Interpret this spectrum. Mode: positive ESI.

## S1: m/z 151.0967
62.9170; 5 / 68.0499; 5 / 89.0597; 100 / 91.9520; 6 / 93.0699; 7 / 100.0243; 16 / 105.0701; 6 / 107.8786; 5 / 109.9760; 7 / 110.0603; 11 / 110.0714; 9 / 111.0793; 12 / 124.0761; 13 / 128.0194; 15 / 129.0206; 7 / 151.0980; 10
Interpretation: Likely Triethylene glycol, OCCOCCOCCO (C6H14O4, [M+H]+). Estimated probability 0.79. tR 400 s.
Peaks:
- m/z 151.0980 C6H15O4+ precursor
- m/z 89.0597 C4H9O2+ (piece *CCOCCO)
Ranked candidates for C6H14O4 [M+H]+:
- Triethylene glycol, OCCOCCOCCO 0.79
- not listed 0.21

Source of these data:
Organism: Homo sapiens
Mass spectrometer: Q Exactive
Study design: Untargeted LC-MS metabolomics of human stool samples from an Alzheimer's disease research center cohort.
Material: stool
Dataset: U19 Stanford ADRC Samples
